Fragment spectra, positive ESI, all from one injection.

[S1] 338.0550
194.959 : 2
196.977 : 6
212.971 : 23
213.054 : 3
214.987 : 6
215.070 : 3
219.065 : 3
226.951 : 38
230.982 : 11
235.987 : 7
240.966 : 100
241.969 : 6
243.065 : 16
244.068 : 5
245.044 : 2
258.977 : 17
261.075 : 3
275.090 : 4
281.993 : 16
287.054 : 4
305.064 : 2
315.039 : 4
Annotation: Reads as inorganic or metal-containing ion. Elutes at 4.8 min.

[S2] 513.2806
85.064 : 1
95.085 : 1
98.096 : 1
151.072 : 1
163.072 : 1
165.088 : 1
245.080 : 1
259.093 : 1
273.076 : 1 "C15H13O5+"
281.191 : 1
287.055 : 1
295.204 : 1
317.136 : 2 "C16H22NaO5+"
329.171 : 1 "C18H26NaO4+"
387.213 : 29 "C21H32NaO5+"
388.216 : 4
409.271 : 1
443.204 : 1
455.239 : 1
513.281 : 100 "C28H42NaO7+ (precursor)"
Annotation: C28H42NaO7+; most likely C28H42O7 as [M+Na]+. No structure assigned. Elutes at 4.8 min.

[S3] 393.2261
71.086 : 21 "C5H11+"
81.070 : 26 "C6H9+"
85.028 : 17 "C4H5O2+"
95.049 : 42 "C6H7O+"
95.085 : 30 "C7H11+"
105.070 : 19 "C8H9+"
107.085 : 27 "C8H11+"
109.101 : 38 "C8H13+"
119.085 : 28 "C9H11+"
121.101 : 28 "C9H13+"
123.044 : 63 "C7H7O2+"
133.101 : 25 "C10H13+"
145.101 : 29 "C11H13+"
147.116 : 34 "C11H15+"
149.023 : 100 "C8H5O3+"
150.026 : 54
153.054 : 20 "C8H9O3+"
155.070 : 18 "C8H11O3+"
157.101 : 20 "C12H13+"
159.116 : 21 "C12H15+"
173.095 : 23 "C12H13O+"
175.148 : 22 "C13H19+"
187.147 : 23 "C14H19+"
203.142 : 22 "C14H19O+"
221.153 : 27 "C14H21O2+"
297.184 : 20 "C20H25O2+"
307.168 : 18 "C21H23O2+"
325.179 : 24 "C21H25O3+"
337.005 : 20
339.194 : 19 "C22H27O3+"
343.188 : 22 "C21H27O4+"
346.019 : 22
347.223 : 18
357.205 : 29 "C22H29O4+"
375.217 : 49
393.224 : 66 "C22H33O6+ (precursor)"
Annotation: [M+H]+ of C22H32O6; best candidate, uncertain: Epoxyphomalin C, C=C1C(O)C(O)C2(CC3C(C)=CCC4C(C)(C(=O)O)CCCC34C)OC2C1O. Elutes at 4.8 min.
Candidates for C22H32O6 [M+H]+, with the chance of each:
  Epoxyphomalin C, C=C1C(O)C(O)C2(CC3C(C)=CCC4C(C)(C(=O)O)CCCC34C)OC2C1O, p=52%
  none of these, p=48%

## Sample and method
Sample origin: Alternaria
Acquired on: Q Exactive
Preparation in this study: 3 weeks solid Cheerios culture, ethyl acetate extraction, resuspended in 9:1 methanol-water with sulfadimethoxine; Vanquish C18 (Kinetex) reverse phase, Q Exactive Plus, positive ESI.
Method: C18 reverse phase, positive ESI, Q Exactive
Material: fungal culture extract
Time: 3 weeks
Extract: ethyl acetate
Study: Chemical and Genetic Fungal Diversity
Keywords: LCMS, ALTERNARIA
Accession: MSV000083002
